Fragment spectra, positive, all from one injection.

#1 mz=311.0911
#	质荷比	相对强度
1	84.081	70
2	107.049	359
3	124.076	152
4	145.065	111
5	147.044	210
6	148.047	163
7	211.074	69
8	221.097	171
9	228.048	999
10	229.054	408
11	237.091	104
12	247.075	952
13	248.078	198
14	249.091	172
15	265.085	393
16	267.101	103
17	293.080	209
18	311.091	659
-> Assigned ions: 265.085 C17H13O3+, 247.075 C17H11O2+, 107.049 C7H7O+. The ion is C18H15O5+. tR 2.7 min.

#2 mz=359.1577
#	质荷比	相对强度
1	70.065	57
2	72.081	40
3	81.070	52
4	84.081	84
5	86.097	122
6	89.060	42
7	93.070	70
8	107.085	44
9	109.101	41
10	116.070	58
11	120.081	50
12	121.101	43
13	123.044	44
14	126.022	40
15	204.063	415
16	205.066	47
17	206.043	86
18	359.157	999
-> C17H24N2NaO5+; most likely C17H24N2O5 as [M+Na]+. No structure assigned. A better scan would help confirm this. tR 2.7 min.

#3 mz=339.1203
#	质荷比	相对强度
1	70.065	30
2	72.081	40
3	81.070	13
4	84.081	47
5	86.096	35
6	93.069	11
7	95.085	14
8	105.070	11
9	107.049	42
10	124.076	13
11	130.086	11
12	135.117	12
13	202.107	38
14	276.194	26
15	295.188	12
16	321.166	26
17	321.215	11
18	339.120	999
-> Low-mass fragments fit 86.096 C5H12N+, 84.081 C5H10N+, 72.081 C4H10N+. Possible markers: 86.096 (leucine or isoleucine immonium), 84.081 (lysine or pipecolate immonium). tR 2.7 min.

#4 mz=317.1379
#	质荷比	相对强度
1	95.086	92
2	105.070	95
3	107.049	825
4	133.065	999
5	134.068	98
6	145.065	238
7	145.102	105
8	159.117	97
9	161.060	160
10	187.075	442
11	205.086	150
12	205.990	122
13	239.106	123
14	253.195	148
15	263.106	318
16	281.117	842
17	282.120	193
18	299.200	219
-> Assigned ions: 281.117 C18H17O3+, 133.065 C9H9O+. C18H21O5+; most likely C18H20O5 as [M+H]+. No structure assigned. tR 2.8 min.

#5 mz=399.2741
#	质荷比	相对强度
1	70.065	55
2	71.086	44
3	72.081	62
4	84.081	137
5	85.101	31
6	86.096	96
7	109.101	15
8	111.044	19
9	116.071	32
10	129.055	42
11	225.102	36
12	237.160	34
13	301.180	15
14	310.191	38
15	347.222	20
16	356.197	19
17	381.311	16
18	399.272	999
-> Low-mass fragments fit 86.096 C5H12N+, 84.081 C5H10N+, 72.081 C4H10N+. Possible markers: 86.096 (leucine or isoleucine immonium), 84.081 (lysine or pipecolate immonium). tR 2.7 min.

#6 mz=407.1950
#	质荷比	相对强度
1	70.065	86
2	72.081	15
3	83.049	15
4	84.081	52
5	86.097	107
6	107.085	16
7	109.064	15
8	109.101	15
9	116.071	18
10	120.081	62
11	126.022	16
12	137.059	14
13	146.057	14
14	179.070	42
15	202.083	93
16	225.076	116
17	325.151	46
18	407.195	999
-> C22H28N2NaO4+; most likely C22H28N2O4 as [M+Na]+. No structure assigned. Another ion of the same compound would help confirm this. tR 2.7 min.

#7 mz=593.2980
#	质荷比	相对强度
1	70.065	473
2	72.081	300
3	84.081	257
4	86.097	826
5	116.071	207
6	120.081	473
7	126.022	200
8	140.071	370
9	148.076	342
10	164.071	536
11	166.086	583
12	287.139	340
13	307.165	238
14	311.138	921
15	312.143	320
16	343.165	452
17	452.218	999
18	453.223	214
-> C32H41N4O7+; most likely C32H40N4O7 as [M+H]+. No structure assigned. A better scan would help confirm this. tR 2.8 min.

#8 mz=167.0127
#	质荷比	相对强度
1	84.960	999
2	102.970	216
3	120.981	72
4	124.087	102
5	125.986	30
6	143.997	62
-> Likely inorganic or metal-containing ion. tR 2.7 min.

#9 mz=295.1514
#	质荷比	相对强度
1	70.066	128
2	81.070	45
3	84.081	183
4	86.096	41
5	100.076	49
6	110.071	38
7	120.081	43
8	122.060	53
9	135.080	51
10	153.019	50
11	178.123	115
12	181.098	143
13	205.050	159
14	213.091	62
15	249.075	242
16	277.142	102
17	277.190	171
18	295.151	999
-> Precursor loses H2O to 277.142. Low-mass fragments fit 84.081 C5H10N+, 81.070 C6H9+, 70.066 C4H8N+. Possible markers: 84.081 (lysine or pipecolate immonium), 70.066 (proline immonium). tR 2.7 min.

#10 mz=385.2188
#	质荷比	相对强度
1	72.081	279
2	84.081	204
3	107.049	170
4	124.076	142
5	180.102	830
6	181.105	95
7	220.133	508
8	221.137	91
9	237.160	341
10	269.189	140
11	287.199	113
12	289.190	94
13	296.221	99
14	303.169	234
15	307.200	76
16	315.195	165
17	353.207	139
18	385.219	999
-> Low-mass fragments fit 84.081 C5H10N+, 72.081 C4H10N+. Possible markers: 84.081 (lysine or pipecolate immonium). tR 2.7 min.

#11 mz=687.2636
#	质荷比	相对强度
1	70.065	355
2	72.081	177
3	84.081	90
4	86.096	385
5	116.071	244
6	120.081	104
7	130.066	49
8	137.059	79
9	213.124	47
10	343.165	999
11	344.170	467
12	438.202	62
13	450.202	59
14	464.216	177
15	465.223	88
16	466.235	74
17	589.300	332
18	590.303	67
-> Ion formula probably C34H40N4NaO10+. Another ion of the same compound would help confirm this. tR 2.7 min.

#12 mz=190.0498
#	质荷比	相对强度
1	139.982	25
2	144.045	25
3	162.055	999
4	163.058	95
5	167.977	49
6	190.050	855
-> [M+H]+ of C10H7NO3; probably Kynurenic acid, O=C(O)c1cc(=O)c2ccccc2[nH]1 or a near isomer. tR 2.6 min.
Possible structures for C10H7NO3 [M+H]+ (probability): Kynurenic acid, O=C(O)c1cc(=O)c2ccccc2[nH]1 0.38; something else 0.62

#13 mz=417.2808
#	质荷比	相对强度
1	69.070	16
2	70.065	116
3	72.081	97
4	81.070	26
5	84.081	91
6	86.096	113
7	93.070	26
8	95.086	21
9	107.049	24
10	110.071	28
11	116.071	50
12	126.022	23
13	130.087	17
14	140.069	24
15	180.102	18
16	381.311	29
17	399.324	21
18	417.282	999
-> Low-mass fragments fit 86.096 C5H12N+, 72.081 C4H10N+, 70.065 C4H8N+. Possible markers: 86.096 (leucine or isoleucine immonium), 70.065 (proline immonium). tR 2.7 min.

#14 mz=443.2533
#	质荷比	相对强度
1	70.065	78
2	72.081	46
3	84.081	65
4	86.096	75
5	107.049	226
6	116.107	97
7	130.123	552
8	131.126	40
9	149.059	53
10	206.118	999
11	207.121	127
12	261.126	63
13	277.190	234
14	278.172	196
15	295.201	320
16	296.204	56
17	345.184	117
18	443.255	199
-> C25H35N2O5+; most likely C25H34N2O5 as [M+H]+. No structure assigned. A better scan would help confirm this. tR 2.8 min.
Possible structures for C25H34N2O5 [M+H]+ (probability): O=C(CCc1ccc(O)cc1)NCCCN(CCCCO)C(=O)CCc1ccc(O)cc1 (in silico) 0.13; something else 0.87

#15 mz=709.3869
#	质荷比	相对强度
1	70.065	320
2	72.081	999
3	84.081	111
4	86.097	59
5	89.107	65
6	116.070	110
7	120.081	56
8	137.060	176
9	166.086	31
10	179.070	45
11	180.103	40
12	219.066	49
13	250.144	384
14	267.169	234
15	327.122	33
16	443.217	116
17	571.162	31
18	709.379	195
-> Low-mass fragments fit 84.081 C5H10N+, 72.081 C4H10N+, 70.065 C4H8N+. Possible markers: 70.065 (proline immonium). tR 2.8 min.

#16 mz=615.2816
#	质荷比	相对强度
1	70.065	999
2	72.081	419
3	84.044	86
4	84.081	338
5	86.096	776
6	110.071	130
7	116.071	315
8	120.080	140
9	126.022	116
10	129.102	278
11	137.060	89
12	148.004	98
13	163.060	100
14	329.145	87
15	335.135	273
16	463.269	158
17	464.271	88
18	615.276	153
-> Low-mass fragments fit 86.096 C5H12N+, 72.081 C4H10N+, 70.065 C4H8N+. Possible markers: 86.096 (leucine or isoleucine immonium), 70.065 (proline immonium). tR 2.8 min.

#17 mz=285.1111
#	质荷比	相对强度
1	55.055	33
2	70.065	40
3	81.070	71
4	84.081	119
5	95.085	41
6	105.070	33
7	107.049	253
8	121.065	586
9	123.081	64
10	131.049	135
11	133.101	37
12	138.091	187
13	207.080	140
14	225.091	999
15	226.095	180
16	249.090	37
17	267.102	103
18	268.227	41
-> Ranked ion formulas (unconfirmed): C9H21N2O6S+ (85% of fragment height). Precursor loses H2O to 267.102, C2H4O2 to 225.091. Low-mass fragments fit 84.081 C5H10N+, 81.070 C6H9+. tR 2.8 min.

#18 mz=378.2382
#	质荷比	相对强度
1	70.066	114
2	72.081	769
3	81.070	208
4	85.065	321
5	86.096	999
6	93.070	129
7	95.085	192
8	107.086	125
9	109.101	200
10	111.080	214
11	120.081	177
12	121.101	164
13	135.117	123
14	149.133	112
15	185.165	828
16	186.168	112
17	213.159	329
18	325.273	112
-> Tentatively Val-Ile-Phe, CCC(C)C(NC(=O)C(N)C(C)C)C(=O)NC(Cc1ccccc1)C(=O)O or a related isomer (C20H31N3O4, [M+H]+). Class: Polypeptides. A better scan would help confirm this. tR 2.6 min.
Possible structures for C20H31N3O4 [M+H]+ (probability): Val-Leu-Phe, CC(C)CC(NC(=O)C(N)C(C)C)C(=O)NC(Cc1ccccc1)C(=O)O 0.15; Val-Ile-Phe, CCC(C)C(NC(=O)C(N)C(C)C)C(=O)NC(Cc1ccccc1)C(=O)O 0.06; something else 0.79

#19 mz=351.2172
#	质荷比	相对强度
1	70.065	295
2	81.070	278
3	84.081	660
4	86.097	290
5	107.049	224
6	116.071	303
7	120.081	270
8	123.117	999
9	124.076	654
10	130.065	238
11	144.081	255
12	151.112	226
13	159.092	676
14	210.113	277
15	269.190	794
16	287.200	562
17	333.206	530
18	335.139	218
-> Ranked ion formulas (unconfirmed): C21H27N4O+ (84% of fragment height). Precursor loses H2O to 333.206, CH2O2 + H2O to 287.200. Low-mass fragments fit 123.117 C9H15+, 116.071 C5H10NO2+, 84.081 C5H10N+. Possible markers: 84.081 (lysine or pipecolate immonium). tR 2.6 min.

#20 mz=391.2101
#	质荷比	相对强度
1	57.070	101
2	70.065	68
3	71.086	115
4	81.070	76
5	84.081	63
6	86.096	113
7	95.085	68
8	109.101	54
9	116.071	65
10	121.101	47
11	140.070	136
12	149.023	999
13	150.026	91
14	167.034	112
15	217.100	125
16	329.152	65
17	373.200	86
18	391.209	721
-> Low-mass fragments fit 86.096 C5H12N+, 71.086 C5H11+, 57.070 C4H9+. tR 2.7 min.

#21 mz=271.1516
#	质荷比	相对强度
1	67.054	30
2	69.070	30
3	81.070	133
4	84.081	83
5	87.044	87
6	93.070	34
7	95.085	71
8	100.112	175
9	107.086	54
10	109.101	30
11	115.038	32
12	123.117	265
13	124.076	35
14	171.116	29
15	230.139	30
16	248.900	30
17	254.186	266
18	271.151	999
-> Low-mass fragments fit 123.117 C9H15+, 100.112 C6H14N+, 81.070 C6H9+. tR 2.7 min.

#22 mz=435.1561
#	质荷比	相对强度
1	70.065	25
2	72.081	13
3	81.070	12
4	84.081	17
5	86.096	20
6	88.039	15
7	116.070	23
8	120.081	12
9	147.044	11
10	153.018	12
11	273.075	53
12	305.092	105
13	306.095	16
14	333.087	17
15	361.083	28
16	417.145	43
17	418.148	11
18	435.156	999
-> Fragments: 417.145 C19H26N2NaO5S+, 361.083 C15H18N2NaO5S+, 305.092 C13H18N2NaO3S+. C19H28N2NaO6S+; most likely C19H28N2O6S as [M+Na]+. No structure assigned. tR 2.7 min.
Possible structures for C19H28N2O6S [M+Na]+ (probability): CC(C)(CO)C(O)C(=O)NCCC(=O)NCCSC(=O)C(O)c1ccccc1 (in silico) 0.17; CC(C)(CO)C(O)C(=O)NCCC(=O)NCCSC(=O)Cc1ccc(O)cc1 (in silico) 0.05; something else 0.78

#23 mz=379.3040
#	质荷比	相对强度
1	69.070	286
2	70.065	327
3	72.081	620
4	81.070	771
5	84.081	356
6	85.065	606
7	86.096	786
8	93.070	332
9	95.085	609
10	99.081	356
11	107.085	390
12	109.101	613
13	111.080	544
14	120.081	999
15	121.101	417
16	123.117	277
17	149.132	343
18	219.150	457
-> Low-mass fragments fit 120.081 C8H10N+, 86.096 C5H12N+, 81.070 C6H9+. Possible markers: 120.081 (phenylalanine immonium), 86.096 (leucine or isoleucine immonium). tR 2.7 min.

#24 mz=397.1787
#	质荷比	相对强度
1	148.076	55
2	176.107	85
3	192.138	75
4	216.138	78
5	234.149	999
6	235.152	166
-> Fragment formulas: 234.149 C14H20NO2+, 176.107 C11H14NO+. C19H29N2O5S+; most likely C19H28N2O5S as [M+H]+. No structure assigned. tR 2.8 min.

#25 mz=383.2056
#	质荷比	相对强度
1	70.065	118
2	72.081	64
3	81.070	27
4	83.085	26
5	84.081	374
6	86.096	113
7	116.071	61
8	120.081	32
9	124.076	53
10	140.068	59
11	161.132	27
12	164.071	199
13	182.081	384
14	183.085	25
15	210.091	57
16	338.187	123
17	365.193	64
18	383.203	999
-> Ranked ion formulas (unconfirmed): C21H27N4O3+ (93% of fragment height). Low-mass fragments fit 86.096 C5H12N+, 84.081 C5H10N+, 70.065 C4H8N+. Possible markers: 86.096 (leucine or isoleucine immonium), 84.081 (lysine or pipecolate immonium), 70.065 (proline immonium). tR 2.8 min.

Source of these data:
Sample origin: Mus musculus
Mass spectrometer: Q Exactive
Study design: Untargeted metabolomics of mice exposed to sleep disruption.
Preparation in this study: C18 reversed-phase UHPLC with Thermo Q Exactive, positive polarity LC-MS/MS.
Strain: C57BL/6N
Treatment: sleep disruption (group not specified)
Method: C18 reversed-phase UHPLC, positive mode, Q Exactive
Data set: ONR MouseStudy
